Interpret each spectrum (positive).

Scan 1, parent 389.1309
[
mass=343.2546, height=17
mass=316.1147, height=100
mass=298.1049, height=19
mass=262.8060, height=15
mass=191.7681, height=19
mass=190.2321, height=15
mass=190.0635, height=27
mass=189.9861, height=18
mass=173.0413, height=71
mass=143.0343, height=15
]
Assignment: [M+Na]+ of C17H22N2O7; best candidate, uncertain: Tryptophan 2-C-mannoside, NC(Cc1c(C2OC(CO)C(O)C(O)C2O)[nH]c2ccccc12)C(=O)O. This ion alone may not settle the call. Estimated probability 0.53. Retention time: 115 s.
Annotated peaks: 173.0413 C5H10NaO5+; 298.1049 C15H17NNaO4+ (C2H5NO3 lost); 316.1147 C15H19NNaO5+ (C2H3NO2 lost)

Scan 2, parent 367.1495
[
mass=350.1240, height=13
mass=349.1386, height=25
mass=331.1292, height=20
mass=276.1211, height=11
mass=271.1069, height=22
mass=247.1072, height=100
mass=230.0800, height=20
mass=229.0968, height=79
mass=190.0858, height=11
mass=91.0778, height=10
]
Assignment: [M+H]+ of C17H22N2O7; best candidate, uncertain: Tryptophan 2-C-mannoside, NC(Cc1c(C2OC(CO)C(O)C(O)C2O)[nH]c2ccccc12)C(=O)O. Class: Indoles and derivatives. Estimated probability 0.54. Retention time: 119 s.
Annotated peaks: 190.0858 C11H12NO2+ (C6H11NO5 lost); 229.0968 C13H13N2O2+ (C4H10O5 lost); 230.0800 C13H12NO3+ (C4H11NO4 lost); 247.1072 C13H15N2O3+ (C4H8O4 lost); 271.1069 C15H15N2O3+ (C2H8O4 lost); 331.1292 C17H19N2O5+ (2 H2O lost); 349.1386 C17H21N2O6+ (H2O lost)
Candidates for C17H22N2O7 [M+H]+, with the chance of each: Tryptophan 2-C-mannoside, NC(Cc1c(C2OC(CO)C(O)C(O)C2O)[nH]c2ccccc12)C(=O)O: 0.54; 1-beta-D-Glucopyranosyl-L-tryptophan, NC(Cc1cn(C2OC(CO)C(O)C(O)C2O)c2ccccc12)C(=O)O: 0.05; O=C(O)C1Cc2c([nH]c3ccccc23)C(C(O)C(O)C(O)C(O)CO)N1: 0.05; none of these: 0.36

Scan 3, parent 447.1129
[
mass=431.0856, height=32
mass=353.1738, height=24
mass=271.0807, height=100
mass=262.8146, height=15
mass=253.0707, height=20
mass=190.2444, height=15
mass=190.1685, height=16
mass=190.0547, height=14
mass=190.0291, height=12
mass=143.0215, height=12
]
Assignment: Best ion formula, uncertain: C18H23O13+. Retention time: 126 s.

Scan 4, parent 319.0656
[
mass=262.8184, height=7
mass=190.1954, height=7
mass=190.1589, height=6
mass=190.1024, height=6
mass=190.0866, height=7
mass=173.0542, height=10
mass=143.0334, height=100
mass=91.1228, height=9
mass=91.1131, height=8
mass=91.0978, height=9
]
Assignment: No confident formula. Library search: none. Retention time: 131 s.

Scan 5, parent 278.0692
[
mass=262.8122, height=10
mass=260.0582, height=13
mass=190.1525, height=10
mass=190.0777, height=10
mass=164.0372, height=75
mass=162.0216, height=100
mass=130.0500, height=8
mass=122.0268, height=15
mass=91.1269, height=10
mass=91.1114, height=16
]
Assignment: Best ion formula, uncertain: C10H16NO6S+. Estimated probability 0.82. Retention time: 133 s.
Annotated peaks: 122.0268 C3H8NO2S+ (C7H8O4 lost); 130.0500 C5H8NO3+ (C5H8O3S lost); 162.0216 C5H8NO3S+ (C5H8O3 lost); 164.0372 C5H10NO3S+ (C5H6O3 lost); 260.0582 C10H14NO5S+ (H2O lost)

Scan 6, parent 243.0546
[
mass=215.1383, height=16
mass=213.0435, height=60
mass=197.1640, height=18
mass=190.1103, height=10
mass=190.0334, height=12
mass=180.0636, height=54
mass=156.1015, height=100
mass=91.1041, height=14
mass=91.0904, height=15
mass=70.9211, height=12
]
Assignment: Mass differences fit CH2O to 213.0435. No confident formula. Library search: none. Retention time: 135 s.

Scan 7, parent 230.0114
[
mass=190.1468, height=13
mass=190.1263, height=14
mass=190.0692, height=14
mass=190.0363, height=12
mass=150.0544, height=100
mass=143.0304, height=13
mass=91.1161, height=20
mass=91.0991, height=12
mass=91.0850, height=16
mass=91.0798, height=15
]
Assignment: Best ion formula, uncertain: C8H8NO5S+. Much of the strong signal is not assigned to this ion. Retention time: 139 s.

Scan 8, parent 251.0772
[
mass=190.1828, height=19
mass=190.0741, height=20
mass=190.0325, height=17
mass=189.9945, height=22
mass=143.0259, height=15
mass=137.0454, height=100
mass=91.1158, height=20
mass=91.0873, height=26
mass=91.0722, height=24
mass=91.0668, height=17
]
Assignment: Composition C10H11N4O4+; not identified further. A better scan would help confirm this. Much of the strong signal is not assigned to this ion. Retention time: 141 s.

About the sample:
Organism or sample type: Homo sapiens
Acquired on: LTQ Orbitrap
Method: positive ionization, DDA, LTQ Orbitrap
Treatment: blueberry (Vaccinium corymbosum) supplement
Material: urine
Time: 240 min
Project: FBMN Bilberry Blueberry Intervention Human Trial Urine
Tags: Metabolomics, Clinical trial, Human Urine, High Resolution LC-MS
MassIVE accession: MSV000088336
